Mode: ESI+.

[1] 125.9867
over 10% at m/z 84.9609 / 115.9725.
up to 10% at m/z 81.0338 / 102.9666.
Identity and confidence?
Likely inorganic or metal-containing ion. Retention time: 3.6 min.

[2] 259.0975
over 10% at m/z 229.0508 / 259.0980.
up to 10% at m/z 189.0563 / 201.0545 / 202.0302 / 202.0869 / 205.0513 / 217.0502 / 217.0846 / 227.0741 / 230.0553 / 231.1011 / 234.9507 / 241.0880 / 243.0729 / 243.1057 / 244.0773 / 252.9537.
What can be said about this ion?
Ion C15H15O4+, likely [M+H]+ of C15H14O4; structure open. Retention time: 3.6 min.

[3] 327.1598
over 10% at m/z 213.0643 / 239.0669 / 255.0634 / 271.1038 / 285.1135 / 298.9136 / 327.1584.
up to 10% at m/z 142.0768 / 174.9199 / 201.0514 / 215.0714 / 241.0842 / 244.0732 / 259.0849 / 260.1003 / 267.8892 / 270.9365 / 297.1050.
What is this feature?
Best ion formula, uncertain: C20H23O4+. A better scan would help confirm this. Retention time: 3.8 min.

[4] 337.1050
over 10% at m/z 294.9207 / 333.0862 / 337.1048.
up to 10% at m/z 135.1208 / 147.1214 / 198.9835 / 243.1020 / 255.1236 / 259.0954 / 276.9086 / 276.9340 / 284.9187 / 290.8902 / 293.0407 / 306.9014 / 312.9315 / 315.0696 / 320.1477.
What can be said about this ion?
The ion is C18H18NaO5+. Another ion of the same compound would help confirm this. Retention time: 3.8 min.

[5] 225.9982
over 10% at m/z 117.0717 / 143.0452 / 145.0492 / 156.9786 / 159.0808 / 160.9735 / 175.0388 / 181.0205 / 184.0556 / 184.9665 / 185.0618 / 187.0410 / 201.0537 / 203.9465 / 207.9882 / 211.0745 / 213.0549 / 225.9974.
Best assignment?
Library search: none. No confident formula. Mass differences fit H2O to 207.9882. Retention time: 3.9 min.

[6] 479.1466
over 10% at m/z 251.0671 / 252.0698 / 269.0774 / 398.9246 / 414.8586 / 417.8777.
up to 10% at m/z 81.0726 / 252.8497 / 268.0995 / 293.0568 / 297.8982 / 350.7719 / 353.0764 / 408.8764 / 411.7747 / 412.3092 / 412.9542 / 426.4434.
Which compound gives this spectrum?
The ion is C28H24NaO6+. A better scan would help confirm this. Retention time: 3.9 min.
Fragment ions: m/z 353.0764 C21H14NaO4+ | m/z 269.0774 C14H14NaO4+ | m/z 251.0671 C14H12NaO3+

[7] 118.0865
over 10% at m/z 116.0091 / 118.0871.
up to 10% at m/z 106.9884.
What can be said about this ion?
The ion is C5H12NO2+. Retention time: 3.9 min.

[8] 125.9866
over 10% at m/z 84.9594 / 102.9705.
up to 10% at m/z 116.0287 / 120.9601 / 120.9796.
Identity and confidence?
Best ion formula, uncertain: C3H6Cl2N+. A better scan would help confirm this. Retention time: 3.9 min.
Fragment ions: m/z 84.9594 CH3Cl2+ loss of C2H3N

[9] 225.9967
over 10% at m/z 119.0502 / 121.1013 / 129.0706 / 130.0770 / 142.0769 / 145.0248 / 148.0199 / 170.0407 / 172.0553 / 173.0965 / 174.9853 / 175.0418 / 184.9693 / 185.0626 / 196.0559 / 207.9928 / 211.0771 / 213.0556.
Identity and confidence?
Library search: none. No confident formula. Retention time: 4.3 min.

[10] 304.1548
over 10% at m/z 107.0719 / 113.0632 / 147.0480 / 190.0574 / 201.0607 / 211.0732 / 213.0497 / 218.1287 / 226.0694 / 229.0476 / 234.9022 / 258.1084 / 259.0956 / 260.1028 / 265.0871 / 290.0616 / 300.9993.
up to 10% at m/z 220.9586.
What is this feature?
Best ion formula, uncertain: C17H22NO4+. Retention time: 4.3 min.
Fragment ions: m/z 259.0956 C15H15O4+ loss of C2H7N | m/z 211.0732 C14H11O2+ loss of C3H11NO2

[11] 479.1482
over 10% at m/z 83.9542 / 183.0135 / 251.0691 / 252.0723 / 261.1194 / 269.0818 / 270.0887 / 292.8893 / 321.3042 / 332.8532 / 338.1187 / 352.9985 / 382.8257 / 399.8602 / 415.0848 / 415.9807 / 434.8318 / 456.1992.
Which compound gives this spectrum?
Best ion formula, uncertain: C28H24NaO6+. A better scan would help confirm this. Some main peaks are unassigned, so the spectrum may be mixed. Retention time: 4.3 min.

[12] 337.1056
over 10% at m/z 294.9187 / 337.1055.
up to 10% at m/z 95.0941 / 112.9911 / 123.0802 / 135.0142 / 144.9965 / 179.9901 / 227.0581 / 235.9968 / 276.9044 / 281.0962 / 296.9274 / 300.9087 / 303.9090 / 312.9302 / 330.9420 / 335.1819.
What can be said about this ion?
Best ion formula, uncertain: C18H18NaO5+. Another ion of the same compound would help confirm this. Retention time: 4.3 min.

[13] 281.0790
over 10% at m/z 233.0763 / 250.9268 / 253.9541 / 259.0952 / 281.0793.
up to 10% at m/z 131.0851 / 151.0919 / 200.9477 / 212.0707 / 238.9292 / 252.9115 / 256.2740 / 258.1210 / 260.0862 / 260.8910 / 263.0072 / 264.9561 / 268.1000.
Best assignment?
The ion is C15H14NaO4+. Another ion of the same compound would help confirm this. Retention time: 4.3 min.

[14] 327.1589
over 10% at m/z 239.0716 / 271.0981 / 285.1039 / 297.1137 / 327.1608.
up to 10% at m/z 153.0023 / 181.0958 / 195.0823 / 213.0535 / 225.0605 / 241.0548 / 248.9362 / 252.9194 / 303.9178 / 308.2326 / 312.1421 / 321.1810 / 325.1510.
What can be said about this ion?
Best ion formula, uncertain: C20H23O4+. Retention time: 4.3 min.

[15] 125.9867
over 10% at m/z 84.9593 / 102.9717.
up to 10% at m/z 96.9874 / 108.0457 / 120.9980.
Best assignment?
Best ion formula, uncertain: C3H6Cl2N+. A better scan would help confirm this. Retention time: 4.5 min.
Fragment ions: m/z 84.9593 CH3Cl2+ loss of C2H3N

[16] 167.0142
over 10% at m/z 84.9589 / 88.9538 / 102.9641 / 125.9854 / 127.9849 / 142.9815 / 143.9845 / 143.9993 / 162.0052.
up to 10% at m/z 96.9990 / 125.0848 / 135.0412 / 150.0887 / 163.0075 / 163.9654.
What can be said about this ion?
Reads as manganese adduct ion (MnC6H10NO+). Retention time: 4.6 min.

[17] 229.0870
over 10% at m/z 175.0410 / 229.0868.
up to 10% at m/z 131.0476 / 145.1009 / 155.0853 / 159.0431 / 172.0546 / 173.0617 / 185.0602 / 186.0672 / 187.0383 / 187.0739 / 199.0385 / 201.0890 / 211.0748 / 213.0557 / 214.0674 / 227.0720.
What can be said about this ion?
Ion C14H13O3+, likely [M+H]+ of C14H12O3; structure open. Retention time: 4.7 min.
Fragment ions: m/z 229.0868 C14H13O3+ precursor | m/z 213.0557 C13H9O3+ loss of CH4 | m/z 211.0748 C14H11O2+ loss of H2O | m/z 201.0890 C13H13O2+ loss of CO | m/z 199.0385 C12H7O3+ loss of C2H6 | m/z 187.0739 C12H11O2+ loss of C2H2O | m/z 187.0383 C11H7O3+ loss of C3H6 | m/z 185.0602 C12H9O2+ loss of C2H4O | m/z 159.0431 C10H7O2+ loss of C4H6O | m/z 155.0853 C12H11+ loss of C2H2O3 | m/z 145.1009 C11H13+ loss of C3O3 | m/z 131.0476 C9H7O+ loss of C5H6O2
Possible structures for C14H12O3 [M+H]+ (probability): Seselin, CC1(C)C=Cc2c(ccc3ccc(=O)oc23)O1 0.19 | Xanthyletin, CC1(C)C=Cc2cc3ccc(=O)oc3cc2O1 0.11 | not listed 0.70

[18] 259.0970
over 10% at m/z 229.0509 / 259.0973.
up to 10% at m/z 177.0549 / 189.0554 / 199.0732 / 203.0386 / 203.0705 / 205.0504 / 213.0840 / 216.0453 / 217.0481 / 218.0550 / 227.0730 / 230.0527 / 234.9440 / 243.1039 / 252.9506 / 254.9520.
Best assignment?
The ion is C15H15O4+. A better scan would help confirm this. Retention time: 4.7 min.
Fragment ions: m/z 259.0973 C15H15O4+ precursor | m/z 229.0509 C13H9O4+ loss of C2H6 | m/z 217.0481 C12H9O4+ loss of C3H6 | m/z 205.0504 C11H9O4+ loss of C4H6 | m/z 203.0705 C12H11O3+ loss of C3H4O | m/z 189.0554 C11H9O3+ loss of C4H6O | m/z 177.0549 C10H9O3+ loss of C5H6O
Possible structures for C15H14O4 [M+H]+ (probability): Xanthoxyletin, COc1c2c(cc3oc(=O)ccc13)OC(C)(C)C=C2 0.21 | 4-methoxy-8,8-dimethylpyrano[2,3-f]chromen-2-one, COc1cc(=O)oc2c3c(ccc12)OC(C)(C)C=C3 0.08 | Alloxanthoxyletin, COc1cc2oc(=O)ccc2c2c1C=CC(C)(C)O2 0.05 | not listed 0.66

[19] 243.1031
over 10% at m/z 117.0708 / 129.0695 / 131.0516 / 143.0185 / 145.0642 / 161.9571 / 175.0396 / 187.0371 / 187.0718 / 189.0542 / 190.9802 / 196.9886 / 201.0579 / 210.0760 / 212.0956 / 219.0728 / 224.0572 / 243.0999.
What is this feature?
Best ion formula, uncertain: C15H15O3+. Retention time: 4.7 min.

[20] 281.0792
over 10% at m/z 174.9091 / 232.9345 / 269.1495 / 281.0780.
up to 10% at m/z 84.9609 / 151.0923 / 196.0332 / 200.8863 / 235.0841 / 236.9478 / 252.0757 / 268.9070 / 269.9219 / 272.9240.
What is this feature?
The ion is C15H14NaO4+. Another ion of the same compound would help confirm this. Retention time: 4.8 min.

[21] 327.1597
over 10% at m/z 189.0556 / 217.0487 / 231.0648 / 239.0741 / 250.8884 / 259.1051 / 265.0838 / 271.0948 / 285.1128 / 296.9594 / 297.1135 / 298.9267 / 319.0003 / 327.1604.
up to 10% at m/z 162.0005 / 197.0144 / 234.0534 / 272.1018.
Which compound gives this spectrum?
Best ion formula, uncertain: C20H23O4+. Retention time: 4.9 min.

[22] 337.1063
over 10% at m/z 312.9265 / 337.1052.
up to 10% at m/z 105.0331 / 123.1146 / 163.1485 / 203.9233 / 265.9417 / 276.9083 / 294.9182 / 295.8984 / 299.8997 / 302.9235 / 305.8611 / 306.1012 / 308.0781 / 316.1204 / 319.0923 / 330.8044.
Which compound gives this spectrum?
Best ion formula, uncertain: C18H18NaO5+. Another ion of the same compound would help confirm this. Retention time: 4.9 min.

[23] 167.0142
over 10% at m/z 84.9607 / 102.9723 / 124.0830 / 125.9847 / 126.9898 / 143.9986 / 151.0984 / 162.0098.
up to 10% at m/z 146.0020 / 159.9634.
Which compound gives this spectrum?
Reads as manganese adduct ion (MnC6H10NO+). Retention time: 5.1 min.

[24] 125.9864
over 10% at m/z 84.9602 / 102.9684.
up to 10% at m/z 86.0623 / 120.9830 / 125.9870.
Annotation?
Reads as calcium adduct ion (CaC3H4NO2+). Retention time: 5.2 min.

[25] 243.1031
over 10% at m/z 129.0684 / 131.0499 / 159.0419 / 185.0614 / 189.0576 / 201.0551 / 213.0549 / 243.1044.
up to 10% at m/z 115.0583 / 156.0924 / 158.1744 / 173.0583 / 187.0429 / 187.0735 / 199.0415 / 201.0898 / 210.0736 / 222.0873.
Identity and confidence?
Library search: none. No confident formula. Mass differences fit C3H6 to 201.0551. Retention time: 5.3 min.

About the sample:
Sample origin: Citrus sinensis
Instrument: maXis 4G
Study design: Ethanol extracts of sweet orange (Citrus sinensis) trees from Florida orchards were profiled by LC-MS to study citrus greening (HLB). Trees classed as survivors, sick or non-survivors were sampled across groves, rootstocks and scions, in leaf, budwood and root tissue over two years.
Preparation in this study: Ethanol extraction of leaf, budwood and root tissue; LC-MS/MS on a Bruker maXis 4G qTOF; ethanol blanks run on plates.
Sample: disease rating: 1.5; extract: ethanol; material: Leaf; strain: Parson Brown scion; health: Survivor; setting: orchard grove; genotype: rootstock Sour Orange
Data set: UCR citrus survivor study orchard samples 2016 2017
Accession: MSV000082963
